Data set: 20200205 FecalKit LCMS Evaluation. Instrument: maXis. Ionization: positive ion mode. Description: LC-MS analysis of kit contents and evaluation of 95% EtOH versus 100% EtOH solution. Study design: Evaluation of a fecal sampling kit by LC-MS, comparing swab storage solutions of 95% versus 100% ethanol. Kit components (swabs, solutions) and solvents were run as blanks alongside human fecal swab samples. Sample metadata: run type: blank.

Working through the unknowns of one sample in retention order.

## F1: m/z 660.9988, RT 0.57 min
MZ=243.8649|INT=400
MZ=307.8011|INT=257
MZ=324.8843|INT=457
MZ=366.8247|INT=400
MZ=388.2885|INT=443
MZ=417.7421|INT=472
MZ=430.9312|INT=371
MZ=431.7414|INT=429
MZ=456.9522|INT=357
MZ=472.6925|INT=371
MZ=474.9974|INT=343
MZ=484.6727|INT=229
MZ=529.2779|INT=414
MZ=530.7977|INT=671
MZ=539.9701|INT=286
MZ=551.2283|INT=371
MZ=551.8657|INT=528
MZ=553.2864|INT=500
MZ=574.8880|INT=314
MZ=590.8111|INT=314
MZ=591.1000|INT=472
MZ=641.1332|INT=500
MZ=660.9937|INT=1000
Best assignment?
Reads as inorganic or metal-containing ion. Confidence 0.65.

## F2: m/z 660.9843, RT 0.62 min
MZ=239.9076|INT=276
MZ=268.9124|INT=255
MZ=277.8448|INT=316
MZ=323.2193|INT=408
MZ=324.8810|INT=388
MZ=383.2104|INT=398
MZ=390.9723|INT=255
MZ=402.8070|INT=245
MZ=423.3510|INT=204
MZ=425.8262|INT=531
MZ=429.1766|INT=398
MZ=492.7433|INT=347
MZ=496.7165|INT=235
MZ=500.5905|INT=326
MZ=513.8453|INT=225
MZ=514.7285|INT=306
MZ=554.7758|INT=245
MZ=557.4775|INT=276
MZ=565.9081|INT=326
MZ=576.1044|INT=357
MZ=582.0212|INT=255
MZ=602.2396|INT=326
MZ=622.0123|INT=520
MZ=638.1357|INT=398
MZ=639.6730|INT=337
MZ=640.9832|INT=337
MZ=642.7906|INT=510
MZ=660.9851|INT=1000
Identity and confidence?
Reads as inorganic or metal-containing ion. Confidence 0.65.

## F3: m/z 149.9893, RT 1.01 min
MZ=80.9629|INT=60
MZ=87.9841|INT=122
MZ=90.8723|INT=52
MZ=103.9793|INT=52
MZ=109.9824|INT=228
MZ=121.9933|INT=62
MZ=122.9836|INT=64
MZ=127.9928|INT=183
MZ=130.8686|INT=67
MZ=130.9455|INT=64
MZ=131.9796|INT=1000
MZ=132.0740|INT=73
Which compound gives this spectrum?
Reads as inorganic or metal-containing ion. Confidence 0.80.

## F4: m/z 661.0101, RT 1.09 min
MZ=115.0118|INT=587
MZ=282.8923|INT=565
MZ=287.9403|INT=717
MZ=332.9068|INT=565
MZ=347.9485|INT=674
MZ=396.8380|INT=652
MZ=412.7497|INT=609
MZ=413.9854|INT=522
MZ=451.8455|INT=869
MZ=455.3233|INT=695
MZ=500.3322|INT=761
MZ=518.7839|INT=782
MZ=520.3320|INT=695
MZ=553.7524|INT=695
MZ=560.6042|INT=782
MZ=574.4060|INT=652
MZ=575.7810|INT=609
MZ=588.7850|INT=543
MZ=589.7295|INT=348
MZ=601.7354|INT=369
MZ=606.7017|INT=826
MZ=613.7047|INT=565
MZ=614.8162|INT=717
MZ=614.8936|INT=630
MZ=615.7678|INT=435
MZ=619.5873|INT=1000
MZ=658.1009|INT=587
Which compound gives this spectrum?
Reads as inorganic or metal-containing ion. Confidence 0.65.

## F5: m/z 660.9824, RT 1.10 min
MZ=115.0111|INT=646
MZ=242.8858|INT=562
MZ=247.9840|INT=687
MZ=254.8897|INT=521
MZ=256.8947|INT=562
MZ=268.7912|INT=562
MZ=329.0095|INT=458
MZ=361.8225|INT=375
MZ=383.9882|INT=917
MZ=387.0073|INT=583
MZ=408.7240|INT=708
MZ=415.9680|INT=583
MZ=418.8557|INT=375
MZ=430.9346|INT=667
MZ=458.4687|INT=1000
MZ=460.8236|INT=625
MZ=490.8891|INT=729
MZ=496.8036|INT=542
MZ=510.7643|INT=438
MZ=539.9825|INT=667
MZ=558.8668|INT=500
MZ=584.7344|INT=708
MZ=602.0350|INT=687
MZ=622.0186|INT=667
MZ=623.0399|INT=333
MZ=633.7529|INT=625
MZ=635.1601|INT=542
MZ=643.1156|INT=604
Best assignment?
Reads as inorganic or metal-containing ion. Confidence 0.65.

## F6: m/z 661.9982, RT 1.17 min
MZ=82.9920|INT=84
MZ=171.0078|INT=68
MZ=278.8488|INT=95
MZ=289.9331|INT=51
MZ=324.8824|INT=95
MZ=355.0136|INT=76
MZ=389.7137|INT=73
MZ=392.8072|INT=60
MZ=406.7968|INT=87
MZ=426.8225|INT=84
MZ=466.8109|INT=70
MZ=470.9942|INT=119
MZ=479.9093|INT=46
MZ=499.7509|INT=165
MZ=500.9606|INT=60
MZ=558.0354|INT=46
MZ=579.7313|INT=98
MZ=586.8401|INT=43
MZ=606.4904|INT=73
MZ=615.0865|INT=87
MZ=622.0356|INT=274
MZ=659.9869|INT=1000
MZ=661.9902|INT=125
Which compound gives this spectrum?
Reads as inorganic or metal-containing ion. Confidence 0.65.

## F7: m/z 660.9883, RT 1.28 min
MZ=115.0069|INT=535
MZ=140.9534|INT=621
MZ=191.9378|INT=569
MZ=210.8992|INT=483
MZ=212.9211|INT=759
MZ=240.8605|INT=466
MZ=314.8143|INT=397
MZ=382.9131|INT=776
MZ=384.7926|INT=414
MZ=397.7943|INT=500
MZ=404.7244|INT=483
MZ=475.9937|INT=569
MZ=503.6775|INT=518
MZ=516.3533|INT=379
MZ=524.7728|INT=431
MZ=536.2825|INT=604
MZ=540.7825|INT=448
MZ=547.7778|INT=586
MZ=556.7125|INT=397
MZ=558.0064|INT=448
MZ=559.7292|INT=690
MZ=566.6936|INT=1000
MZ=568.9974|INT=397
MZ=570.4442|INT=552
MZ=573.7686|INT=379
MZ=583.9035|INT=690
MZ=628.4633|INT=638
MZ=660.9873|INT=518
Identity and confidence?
Reads as inorganic or metal-containing ion. Confidence 0.65.

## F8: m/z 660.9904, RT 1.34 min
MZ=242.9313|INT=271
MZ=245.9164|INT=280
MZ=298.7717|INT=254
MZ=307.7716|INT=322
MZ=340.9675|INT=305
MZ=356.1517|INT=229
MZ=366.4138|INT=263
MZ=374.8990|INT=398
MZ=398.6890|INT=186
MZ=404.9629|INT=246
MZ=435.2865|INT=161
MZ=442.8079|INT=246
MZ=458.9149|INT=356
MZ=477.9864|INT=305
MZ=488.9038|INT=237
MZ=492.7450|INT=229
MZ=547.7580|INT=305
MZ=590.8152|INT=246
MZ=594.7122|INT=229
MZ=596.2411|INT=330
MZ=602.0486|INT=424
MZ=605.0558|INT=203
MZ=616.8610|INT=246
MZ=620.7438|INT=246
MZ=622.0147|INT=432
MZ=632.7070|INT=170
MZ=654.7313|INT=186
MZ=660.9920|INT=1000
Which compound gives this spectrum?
Reads as inorganic or metal-containing ion. Confidence 0.65.

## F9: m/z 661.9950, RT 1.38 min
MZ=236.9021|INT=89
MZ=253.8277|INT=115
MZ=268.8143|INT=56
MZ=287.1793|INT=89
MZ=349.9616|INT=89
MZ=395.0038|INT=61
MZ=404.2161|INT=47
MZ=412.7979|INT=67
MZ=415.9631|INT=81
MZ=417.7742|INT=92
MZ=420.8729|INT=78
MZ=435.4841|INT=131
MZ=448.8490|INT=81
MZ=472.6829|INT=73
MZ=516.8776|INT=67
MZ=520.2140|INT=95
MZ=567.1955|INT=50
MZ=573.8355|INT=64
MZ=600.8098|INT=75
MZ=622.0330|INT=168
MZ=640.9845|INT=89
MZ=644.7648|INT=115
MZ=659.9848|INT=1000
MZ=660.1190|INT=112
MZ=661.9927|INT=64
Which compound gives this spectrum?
Reads as inorganic or metal-containing ion. Confidence 0.65.

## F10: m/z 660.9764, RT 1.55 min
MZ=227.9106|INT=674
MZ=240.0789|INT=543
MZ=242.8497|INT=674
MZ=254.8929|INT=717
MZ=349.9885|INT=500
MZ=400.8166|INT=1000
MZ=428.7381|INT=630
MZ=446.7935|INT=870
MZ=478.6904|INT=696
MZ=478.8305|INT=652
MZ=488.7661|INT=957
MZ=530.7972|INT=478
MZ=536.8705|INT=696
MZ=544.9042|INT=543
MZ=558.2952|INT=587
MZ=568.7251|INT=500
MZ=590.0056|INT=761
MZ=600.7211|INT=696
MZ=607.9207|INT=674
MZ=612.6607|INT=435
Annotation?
Reads as inorganic or metal-containing ion. Confidence 0.65.

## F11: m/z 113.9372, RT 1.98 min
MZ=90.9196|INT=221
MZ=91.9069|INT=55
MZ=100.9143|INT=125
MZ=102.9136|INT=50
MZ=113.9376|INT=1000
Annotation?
Reads as inorganic or metal-containing ion. Confidence 0.65.

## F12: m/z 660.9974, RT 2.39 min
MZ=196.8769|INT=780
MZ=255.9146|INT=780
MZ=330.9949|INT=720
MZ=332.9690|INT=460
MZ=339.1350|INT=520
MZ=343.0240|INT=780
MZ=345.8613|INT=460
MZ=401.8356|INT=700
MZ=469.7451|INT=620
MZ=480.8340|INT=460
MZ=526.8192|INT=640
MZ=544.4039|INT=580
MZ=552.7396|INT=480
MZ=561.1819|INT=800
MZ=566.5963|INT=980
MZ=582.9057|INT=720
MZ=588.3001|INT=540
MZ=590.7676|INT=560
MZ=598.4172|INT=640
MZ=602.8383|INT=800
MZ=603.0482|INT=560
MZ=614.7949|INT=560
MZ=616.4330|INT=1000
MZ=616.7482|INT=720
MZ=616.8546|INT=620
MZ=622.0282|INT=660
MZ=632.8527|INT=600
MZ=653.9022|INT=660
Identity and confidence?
Reads as inorganic or metal-containing ion. Confidence 0.65.

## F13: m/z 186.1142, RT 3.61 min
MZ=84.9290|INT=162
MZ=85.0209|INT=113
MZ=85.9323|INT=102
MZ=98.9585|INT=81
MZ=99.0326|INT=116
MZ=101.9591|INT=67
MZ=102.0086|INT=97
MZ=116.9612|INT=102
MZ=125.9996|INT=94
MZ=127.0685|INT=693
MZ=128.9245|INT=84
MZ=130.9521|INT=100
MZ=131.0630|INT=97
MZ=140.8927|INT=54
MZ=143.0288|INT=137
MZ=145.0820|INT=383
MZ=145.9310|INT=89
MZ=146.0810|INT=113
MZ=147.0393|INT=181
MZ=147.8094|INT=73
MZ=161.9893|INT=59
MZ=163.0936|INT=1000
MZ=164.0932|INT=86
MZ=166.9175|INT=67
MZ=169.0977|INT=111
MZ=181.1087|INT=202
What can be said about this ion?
Tentative composition C9H16NO3+. This scan alone may not settle the call. Some main peaks are unassigned, so the spectrum may be mixed.

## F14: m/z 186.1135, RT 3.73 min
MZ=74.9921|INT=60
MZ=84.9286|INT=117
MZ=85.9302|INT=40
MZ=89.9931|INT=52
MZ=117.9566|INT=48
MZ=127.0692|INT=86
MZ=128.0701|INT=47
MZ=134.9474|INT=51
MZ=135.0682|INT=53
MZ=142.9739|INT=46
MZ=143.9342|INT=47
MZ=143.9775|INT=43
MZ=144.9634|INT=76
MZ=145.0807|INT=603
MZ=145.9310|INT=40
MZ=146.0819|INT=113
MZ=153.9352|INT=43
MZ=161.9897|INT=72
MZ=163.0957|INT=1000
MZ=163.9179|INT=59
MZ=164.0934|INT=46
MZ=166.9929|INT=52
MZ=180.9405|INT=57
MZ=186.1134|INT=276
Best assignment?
Tentative composition C9H16NO3+. This scan alone may not settle the call. Some main peaks are unassigned, so the spectrum may be mixed.

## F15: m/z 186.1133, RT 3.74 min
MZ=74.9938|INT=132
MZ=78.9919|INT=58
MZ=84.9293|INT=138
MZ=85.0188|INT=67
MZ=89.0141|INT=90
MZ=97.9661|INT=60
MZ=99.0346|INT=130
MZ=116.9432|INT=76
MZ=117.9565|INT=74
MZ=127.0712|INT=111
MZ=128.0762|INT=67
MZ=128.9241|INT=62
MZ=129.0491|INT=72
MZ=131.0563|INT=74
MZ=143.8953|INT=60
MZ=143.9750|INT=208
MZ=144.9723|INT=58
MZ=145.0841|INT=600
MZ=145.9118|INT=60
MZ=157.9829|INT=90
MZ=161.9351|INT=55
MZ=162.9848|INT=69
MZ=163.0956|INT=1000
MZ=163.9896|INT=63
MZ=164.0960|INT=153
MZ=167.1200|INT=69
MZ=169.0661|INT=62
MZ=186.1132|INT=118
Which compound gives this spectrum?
Tentative composition C9H16NO3+. Some main peaks are unassigned, so the spectrum may be mixed.

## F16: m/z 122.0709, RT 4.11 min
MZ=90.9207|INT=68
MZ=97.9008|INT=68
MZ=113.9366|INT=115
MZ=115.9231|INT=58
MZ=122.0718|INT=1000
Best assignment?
Reads as inorganic or metal-containing ion. This scan alone may not settle the call. Confidence 0.74.

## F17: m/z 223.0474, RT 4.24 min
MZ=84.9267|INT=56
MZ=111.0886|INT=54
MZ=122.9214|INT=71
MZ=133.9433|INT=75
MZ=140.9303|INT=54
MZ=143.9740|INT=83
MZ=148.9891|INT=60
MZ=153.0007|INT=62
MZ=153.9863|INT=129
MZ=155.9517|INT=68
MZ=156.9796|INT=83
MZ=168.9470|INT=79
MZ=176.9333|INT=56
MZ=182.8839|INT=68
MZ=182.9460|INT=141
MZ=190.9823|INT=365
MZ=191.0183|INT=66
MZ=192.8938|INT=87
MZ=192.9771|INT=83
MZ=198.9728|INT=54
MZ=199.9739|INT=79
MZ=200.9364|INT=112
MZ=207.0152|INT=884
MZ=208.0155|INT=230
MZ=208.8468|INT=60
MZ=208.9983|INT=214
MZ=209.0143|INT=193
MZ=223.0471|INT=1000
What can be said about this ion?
Reads as inorganic or metal-containing ion. Confidence 0.65.

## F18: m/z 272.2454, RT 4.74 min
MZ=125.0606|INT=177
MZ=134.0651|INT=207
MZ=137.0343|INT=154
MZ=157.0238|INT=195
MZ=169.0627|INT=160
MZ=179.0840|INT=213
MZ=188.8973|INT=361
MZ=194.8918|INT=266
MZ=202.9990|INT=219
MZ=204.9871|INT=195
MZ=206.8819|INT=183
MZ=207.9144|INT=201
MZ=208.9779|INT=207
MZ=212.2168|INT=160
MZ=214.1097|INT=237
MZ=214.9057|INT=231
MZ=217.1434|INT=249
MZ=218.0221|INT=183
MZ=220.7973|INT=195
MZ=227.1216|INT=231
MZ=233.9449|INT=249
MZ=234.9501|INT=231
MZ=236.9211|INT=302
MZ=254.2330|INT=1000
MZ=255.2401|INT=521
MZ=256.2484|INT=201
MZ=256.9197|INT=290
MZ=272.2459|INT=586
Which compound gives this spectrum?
Mass differences fit H2O to 254.2330. Formula: undetermined. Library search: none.

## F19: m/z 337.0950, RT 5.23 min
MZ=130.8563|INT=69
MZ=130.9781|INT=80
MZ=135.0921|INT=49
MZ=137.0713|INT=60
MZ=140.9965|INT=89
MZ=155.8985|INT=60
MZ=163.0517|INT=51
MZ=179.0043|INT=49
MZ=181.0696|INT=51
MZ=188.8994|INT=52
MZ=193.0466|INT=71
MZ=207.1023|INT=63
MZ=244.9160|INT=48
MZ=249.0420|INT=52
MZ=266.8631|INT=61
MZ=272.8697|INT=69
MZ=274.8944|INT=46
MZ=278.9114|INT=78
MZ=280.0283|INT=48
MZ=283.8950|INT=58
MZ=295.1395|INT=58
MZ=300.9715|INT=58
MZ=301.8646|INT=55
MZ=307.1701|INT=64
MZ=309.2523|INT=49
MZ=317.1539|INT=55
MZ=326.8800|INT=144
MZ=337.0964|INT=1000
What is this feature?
Formula: undetermined. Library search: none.
